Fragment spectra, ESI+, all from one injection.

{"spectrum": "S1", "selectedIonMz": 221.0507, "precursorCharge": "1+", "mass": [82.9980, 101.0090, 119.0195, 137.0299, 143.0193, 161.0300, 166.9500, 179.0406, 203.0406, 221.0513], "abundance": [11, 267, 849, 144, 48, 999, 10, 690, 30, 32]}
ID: Losses from the precursor: C2H2O to 179.0406, C2H4O2 to 161.0300. Formula: undetermined. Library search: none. Eluted at 0.6 min.

{"spectrum": "S2", "selectedIonMz": 266.1618, "mass": [84.0816, 110.0719, 118.0561, 129.1029, 132.9587, 138.0669, 149.9611, 150.9693, 166.0615, 173.9613, 191.9723, 209.9828, 214.7539, 221.1397, 231.1243, 248.1512, 249.1354, 266.1620], "abundance": [359, 999, 21, 367, 160, 34, 25, 48, 35, 78, 524, 45, 22, 22, 49, 154, 433, 514], "label": ["C5H10N+", "C5H8N3+", "", "C6H13N2O+", "", "", "", "", "", "", "", "", "", "", "C12H15N4O+ loss of H2O + NH3", "C12H18N5O+ loss of H2O", "C12H17N4O2+ loss of NH3", "precursor"]}
ID: Ion C12H20N5O2+, likely [M+H]+ of C12H19N5O2; structure open. Class: Carboxylic acids and derivatives. Eluted at 0.6 min.
Possible structures for C12H19N5O2 [M+H]+ (probability): NCCCCC1NC(=O)C(Cc2cnc[nH]2)NC1=O (in silico): 15%; not listed: 85%

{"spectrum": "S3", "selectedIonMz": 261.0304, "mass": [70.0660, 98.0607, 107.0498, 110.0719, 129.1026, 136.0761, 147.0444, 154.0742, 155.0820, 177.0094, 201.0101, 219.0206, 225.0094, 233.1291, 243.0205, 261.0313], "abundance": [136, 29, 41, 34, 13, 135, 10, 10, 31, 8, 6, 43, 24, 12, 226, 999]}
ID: Losses from the precursor: H2O to 243.0205, 2 H2O to 225.0094, C2H2O to 219.0206. Fragments with one fitting formula: 110.0719 C5H8N3+, 107.0498 C7H7O+, 98.0607 C5H8NO+. Formula: undetermined. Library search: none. Eluted at 0.6 min.

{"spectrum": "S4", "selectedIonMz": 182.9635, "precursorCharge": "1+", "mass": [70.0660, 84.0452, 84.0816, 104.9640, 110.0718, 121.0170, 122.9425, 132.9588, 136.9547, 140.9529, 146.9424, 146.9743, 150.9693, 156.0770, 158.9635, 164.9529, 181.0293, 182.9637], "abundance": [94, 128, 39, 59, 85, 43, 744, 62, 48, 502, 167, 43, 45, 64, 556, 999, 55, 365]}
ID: Reads as inorganic or metal-containing ion. Eluted at 0.7 min.

{"spectrum": "S5", "selectedIonMz": 342.2397, "mass": [70.0660, 71.0694, 84.0816, 86.0972, 98.0607, 110.0718, 120.0814, 126.0555, 129.1026, 147.1133, 183.1498, 211.1446, 217.1340, 226.1554, 229.1553, 244.1659, 245.1698, 342.2399], "abundance": [883, 22, 60, 200, 34, 35, 78, 35, 42, 30, 129, 115, 25, 20, 999, 57, 65, 125], "label": ["C4H8N+", "", "C5H10N+", "C5H12N+", "", "", "C8H10N+", "", "C6H13N2O+", "", "C10H19N2O+", "C11H19N2O2+", "", "", "C11H21N2O3+", "C11H22N3O3+ loss of C6H10O", "", "precursor"]}
ID: Ion C17H32N3O4+, likely [M+H]+ of C17H31N3O4; structure open. Eluted at 0.8 min.
Possible structures for C17H31N3O4 [M+H]+ (probability): diprotin A, CCC(C)C(N)C(=O)N1CCCC1C(=O)NC(C(=O)O)C(C)CC: 13%; Ile-Leu-Pro, CCC(C)C(N)C(=O)NC(CC(C)C)C(=O)N1CCCC1C(=O)O: 5%; Ile-Ile-Pro, CCC(C)C(N)C(=O)NC(C(=O)N1CCCC1C(=O)O)C(C)CC: 4%; not listed: 78%

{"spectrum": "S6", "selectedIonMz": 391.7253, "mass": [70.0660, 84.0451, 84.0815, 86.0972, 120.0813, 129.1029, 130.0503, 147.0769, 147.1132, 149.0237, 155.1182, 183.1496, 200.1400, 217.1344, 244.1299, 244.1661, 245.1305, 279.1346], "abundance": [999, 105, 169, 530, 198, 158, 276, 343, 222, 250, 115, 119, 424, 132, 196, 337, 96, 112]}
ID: Fragments with one fitting formula: 155.1182 C8H15N2O+, 147.1132 C6H15N2O2+, 147.0769 C5H11N2O3+, 130.0503 C5H8NO3+, 129.1029 C6H13N2O+, 120.0813 C8H10N+, 86.0972 C5H12N+, 84.0815 C5H10N+, 84.0451 C4H6NO+. Formula: undetermined. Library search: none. Eluted at 0.9 min.

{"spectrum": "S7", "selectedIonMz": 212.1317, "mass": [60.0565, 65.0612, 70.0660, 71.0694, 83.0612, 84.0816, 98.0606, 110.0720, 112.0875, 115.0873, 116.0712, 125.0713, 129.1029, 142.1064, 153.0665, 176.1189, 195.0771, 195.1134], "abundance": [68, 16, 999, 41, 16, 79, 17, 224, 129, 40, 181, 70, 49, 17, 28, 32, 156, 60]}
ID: Formula: undetermined. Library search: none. Eluted at 1.0 min.

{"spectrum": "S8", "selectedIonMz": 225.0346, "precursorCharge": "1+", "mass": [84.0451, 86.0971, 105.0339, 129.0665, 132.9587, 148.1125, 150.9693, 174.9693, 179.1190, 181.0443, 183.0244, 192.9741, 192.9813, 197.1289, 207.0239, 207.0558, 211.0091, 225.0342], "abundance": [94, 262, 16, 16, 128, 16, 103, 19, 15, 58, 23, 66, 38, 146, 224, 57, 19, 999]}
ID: Losses from the precursor: H2O to 207.0239, CO2 to 181.0443. Fragments with one fitting formula: 84.0451 C4H6NO+. Formula: undetermined. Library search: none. Eluted at 1.7 min.

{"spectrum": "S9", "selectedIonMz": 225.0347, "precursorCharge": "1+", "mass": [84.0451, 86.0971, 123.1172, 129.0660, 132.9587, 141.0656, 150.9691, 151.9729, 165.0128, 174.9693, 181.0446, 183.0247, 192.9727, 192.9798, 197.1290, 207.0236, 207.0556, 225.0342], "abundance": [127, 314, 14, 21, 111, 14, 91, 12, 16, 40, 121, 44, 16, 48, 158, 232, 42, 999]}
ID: Losses from the precursor: H2O to 207.0236, C2H2O to 183.0247, CO2 to 181.0446. Fragments with one fitting formula: 84.0451 C4H6NO+. Formula: undetermined. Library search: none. Eluted at 2.4 min.

{"spectrum": "S10", "selectedIonMz": 268.1045, "precursorCharge": "1+", "mass": [136.0621, 152.0572, 268.1048], "abundance": [999, 104, 114], "label": ["C5H6N5+", "C5H6N5O+", "precursor"]}
ID: [M+H]+ of C10H13N5O4; best candidate, uncertain: Adenosine, Nc1ncnc2c1ncn2C1OC(CO)C(O)C1O. Eluted at 2.4 min.
Possible structures for C10H13N5O4 [M+H]+ (probability): Adenosine, Nc1ncnc2c1ncn2C1OC(CO)C(O)C1O: 58%; not listed: 42%

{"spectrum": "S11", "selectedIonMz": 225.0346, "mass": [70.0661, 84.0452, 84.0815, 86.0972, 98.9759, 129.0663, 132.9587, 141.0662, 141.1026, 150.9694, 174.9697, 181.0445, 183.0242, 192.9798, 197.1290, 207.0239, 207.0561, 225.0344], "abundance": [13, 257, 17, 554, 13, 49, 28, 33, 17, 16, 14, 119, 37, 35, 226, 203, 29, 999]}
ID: Losses from the precursor: H2O to 207.0239, CO2 to 181.0445. Fragments with one fitting formula: 84.0452 C4H6NO+. Formula: undetermined. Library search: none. Eluted at 3.1 min.

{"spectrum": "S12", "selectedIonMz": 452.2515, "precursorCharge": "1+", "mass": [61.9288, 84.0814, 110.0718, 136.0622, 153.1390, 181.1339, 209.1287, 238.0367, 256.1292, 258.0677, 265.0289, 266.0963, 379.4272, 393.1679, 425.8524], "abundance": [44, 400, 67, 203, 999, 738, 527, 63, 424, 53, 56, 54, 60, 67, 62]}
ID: Fragments with one fitting formula: 153.1390 C9H17N2+, 136.0622 C5H6N5+, 110.0718 C5H8N3+, 84.0814 C5H10N+. Candidate ion formulas, none certain: C21H34N5O6+ 0.18. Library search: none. Eluted at 3.5 min.

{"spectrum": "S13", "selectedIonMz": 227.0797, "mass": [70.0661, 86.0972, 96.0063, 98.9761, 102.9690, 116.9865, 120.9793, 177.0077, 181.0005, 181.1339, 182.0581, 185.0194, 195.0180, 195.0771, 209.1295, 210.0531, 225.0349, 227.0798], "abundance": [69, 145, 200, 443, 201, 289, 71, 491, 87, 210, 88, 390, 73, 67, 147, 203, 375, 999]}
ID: The ion is C11H12N2NaO2+. Much of the strong signal is not assigned to this ion. Eluted at 3.6 min.

{"spectrum": "S14", "selectedIonMz": 221.0927, "mass": [70.0660, 98.9760, 119.0196, 130.0656, 132.0449, 146.9744, 148.0762, 157.0766, 158.0605, 161.0300, 162.0554, 175.0872, 179.0406, 186.0552, 188.9852, 204.0661, 206.9886, 221.0927], "abundance": [45, 29, 53, 148, 74, 44, 35, 90, 301, 52, 27, 999, 34, 26, 22, 99, 22, 315], "label": ["C4H8N+", "", "", "C9H8N+ loss of C2H5NO3", "C8H6NO+ loss of C3H7NO2", "", "", "C10H9N2+ loss of CH2O2 + H2O", "C10H8NO+ loss of CH5NO2", "", "", "C10H11N2O+ loss of CH2O2", "", "", "", "C11H10NO3+ loss of NH3", "", "precursor"]}
ID: [M+H]+ of C11H12N2O3; best candidate, uncertain: Oxindolylalanine, NC(CC1C(=O)Nc2ccccc21)C(=O)O. Eluted at 3.7 min.
Possible structures for C11H12N2O3 [M+H]+ (probability): Oxindolylalanine, NC(CC1C(=O)Nc2ccccc21)C(=O)O: 63%; O=C(O)C1CC2c3ccccc3NOC2N1: 4%; 2-(3-amino-2-oxo-3,4-dihydro-1H-quinolin-4-yl)acetic acid, NC1C(=O)Nc2ccccc2C1CC(=O)O: 4%; O=C(O)C1CC2(O)c3ccccc3NC2N1: 3%; not listed: 26%

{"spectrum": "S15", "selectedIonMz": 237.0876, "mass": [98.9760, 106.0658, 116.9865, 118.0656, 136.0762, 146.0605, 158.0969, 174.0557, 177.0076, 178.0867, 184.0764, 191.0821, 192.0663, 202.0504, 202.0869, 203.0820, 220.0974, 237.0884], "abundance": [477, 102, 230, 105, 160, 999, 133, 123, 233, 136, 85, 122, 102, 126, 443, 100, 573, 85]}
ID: Likely Formylkynurenine, NC(CC(=O)c1ccccc1NC=O)C(=O)O or a close isomer (C11H12N2O4, [M+H]+). Eluted at 3.7 min.

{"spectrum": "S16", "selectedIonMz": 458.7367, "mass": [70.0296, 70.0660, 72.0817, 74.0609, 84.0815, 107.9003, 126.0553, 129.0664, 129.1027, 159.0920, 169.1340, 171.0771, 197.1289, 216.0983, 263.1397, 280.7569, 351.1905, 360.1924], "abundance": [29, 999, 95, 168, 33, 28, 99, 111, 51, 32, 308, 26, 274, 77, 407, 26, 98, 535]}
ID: Fragments with one fitting formula: 169.1340 C9H17N2O+, 129.1027 C6H13N2O+, 129.0664 C5H9N2O2+, 126.0553 C6H8NO2+. Formula: undetermined. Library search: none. Eluted at 3.8 min.

{"spectrum": "S17", "selectedIonMz": 494.2261, "precursorCharge": "1+", "mass": [70.0660, 89.0505, 103.9358, 112.1492, 135.0088, 136.0761, 145.0614, 157.0976, 185.0927, 193.8974, 212.2558, 233.1291, 234.1087, 261.1246, 313.1508, 331.1626, 380.0415, 494.2258], "abundance": [999, 36, 38, 36, 38, 379, 81, 171, 258, 41, 37, 142, 146, 77, 48, 330, 44, 330], "label": ["C4H8N+", "", "", "", "", "C8H10NO+", "C5H9N2O3+", "C7H13N2O2+", "C8H13N2O3+", "", "", "C13H17N2O2+", "C8H16N3O5+", "C14H17N2O3+", "C13H21N4O5+", "C13H23N4O6+", "", "precursor"]}
ID: Likely CC(NC(=O)CNC(=O)C(CO)NC(=O)C1CCCN1C(=O)C(N)Cc1ccc(O)cc1)C(=O)O or a close isomer (C22H31N5O8, [M+H]+). Eluted at 3.9 min.
Possible structures for C22H31N5O8 [M+H]+ (probability): CC(NC(=O)CNC(=O)C(CO)NC(=O)C1CCCN1C(=O)C(N)Cc1ccc(O)cc1)C(=O)O: 73%; not listed: 27%

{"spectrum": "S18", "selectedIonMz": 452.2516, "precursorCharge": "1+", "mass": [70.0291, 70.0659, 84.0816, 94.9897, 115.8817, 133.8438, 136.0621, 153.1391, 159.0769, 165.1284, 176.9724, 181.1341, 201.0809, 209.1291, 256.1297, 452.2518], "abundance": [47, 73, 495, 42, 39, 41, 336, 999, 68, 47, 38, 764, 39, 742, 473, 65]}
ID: Fragments with one fitting formula: 159.0769 C6H11N2O3+, 153.1391 C9H17N2+, 136.0621 C5H6N5+, 84.0816 C5H10N+. Candidate ion formulas, none certain: C21H34N5O6+ 0.27. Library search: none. Eluted at 3.9 min.

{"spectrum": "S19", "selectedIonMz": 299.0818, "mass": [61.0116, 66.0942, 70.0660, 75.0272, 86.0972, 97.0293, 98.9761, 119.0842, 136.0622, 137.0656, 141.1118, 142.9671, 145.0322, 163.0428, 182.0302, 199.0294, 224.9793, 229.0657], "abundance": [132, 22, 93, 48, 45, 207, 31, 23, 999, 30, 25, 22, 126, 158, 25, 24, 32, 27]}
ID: The ion is C11H15N4O4S+. Eluted at 3.9 min.

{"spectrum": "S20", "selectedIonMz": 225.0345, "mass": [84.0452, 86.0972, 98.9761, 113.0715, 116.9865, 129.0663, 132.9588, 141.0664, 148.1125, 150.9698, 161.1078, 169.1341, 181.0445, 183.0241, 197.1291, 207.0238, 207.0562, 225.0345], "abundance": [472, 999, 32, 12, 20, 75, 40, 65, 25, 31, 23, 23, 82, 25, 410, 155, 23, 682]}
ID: Losses from the precursor: H2O to 207.0238. Fragments with one fitting formula: 84.0452 C4H6NO+. Formula: undetermined. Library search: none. Eluted at 4.1 min.

{"spectrum": "S21", "selectedIonMz": 244.1298, "mass": [70.0659, 84.0815, 85.0655, 101.1079, 115.0871, 116.0710, 120.0813, 129.1026, 130.0866, 147.1131, 209.1289, 217.1340, 226.1554], "abundance": [999, 187, 12, 21, 16, 12, 66, 104, 69, 116, 12, 145, 41], "label": ["C4H8N+", "C5H10N+", "", "", "", "", "C8H10N+", "C6H13N2O+", "C6H12NO2+", "C6H15N2O2+ loss of C4H3NO2", "", "", ""]}
ID: [M+H]+ of C10H17N3O4; a weak lead is Pro-Gln, NC(=O)CCC(NC(=O)C1CCCN1)C(=O)O or something close to it. Eluted at 4.1 min.
Possible structures for C10H17N3O4 [M+H]+ (probability): Pro-Gln, NC(=O)CCC(NC(=O)C1CCCN1)C(=O)O: 68%; not listed: 32%

{"spectrum": "S22", "selectedIonMz": 553.3361, "precursorCharge": "1+", "mass": [70.0661, 79.9071, 86.0971, 87.0562, 136.0760, 160.1939, 203.1032, 211.1447, 212.1037, 223.1420, 229.1555, 244.1295, 267.1335, 325.1886, 428.2418, 499.4468, 515.0212, 553.3376], "abundance": [999, 66, 71, 82, 133, 61, 132, 68, 259, 76, 456, 259, 84, 108, 69, 67, 80, 438], "label": ["C4H8N+", "", "C5H12N+", "C3H7N2O+", "C8H10NO+", "", "C8H15N2O4+", "C11H19N2O2+", "C9H14N3O3+", "", "C11H21N2O3+", "C10H18N3O4+", "", "C15H25N4O4+", "C20H34N3O7+", "", "", "precursor"]}
ID: Ion C26H45N6O7+, likely [M+H]+ of C26H44N6O7; structure open. A better scan would help confirm this. Eluted at 4.3 min.

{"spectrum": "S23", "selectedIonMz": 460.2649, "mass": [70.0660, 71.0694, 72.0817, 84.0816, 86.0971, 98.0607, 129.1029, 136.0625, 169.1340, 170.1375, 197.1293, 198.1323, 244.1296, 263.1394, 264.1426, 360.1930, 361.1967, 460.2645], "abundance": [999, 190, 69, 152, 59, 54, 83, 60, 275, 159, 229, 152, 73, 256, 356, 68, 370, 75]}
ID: Ion C24H35N4O5+, likely [M+H]+ of C24H34N4O5; structure open. The selected precursor is its M+1 isotope peak. Eluted at 4.4 min.

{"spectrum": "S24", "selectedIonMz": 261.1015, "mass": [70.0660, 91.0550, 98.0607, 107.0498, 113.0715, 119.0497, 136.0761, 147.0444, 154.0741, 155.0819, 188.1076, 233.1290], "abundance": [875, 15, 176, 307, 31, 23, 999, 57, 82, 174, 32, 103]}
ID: Fragments with one fitting formula: 155.0819 C7H11N2O2+, 136.0761 C8H10NO+, 107.0498 C7H7O+, 98.0607 C5H8NO+. Formula: undetermined. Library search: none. Eluted at 4.4 min.

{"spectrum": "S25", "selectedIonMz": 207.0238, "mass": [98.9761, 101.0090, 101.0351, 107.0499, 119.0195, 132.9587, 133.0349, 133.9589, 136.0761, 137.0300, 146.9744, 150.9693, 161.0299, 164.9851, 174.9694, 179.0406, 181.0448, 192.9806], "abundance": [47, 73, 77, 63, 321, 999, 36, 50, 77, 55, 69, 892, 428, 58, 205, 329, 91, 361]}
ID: Fragments with one fitting formula: 107.0499 C7H7O+, 101.0351 C3H5N2O2+. Formula: undetermined. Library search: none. Eluted at 4.4 min.

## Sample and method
Sample origin: Pseudomonas fluorescens
MS platform: Q Exactive
Study design: Soil bacterial isolates from a citizen-science antibiotic discovery project were grown and extracted for LC-MS/MS. The dataset was used to mine non-ribosomal peptides by matching spectra to genomes. Runs are one per strain plus blanks or controls, with no treatment groups.
Preparation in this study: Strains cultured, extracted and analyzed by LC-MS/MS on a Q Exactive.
Strain: Pf3
Study: Tiny Earth JGI strains Batch 1
Keywords: Tiny Earth, JGI, Antibiotic Discovery
MassIVE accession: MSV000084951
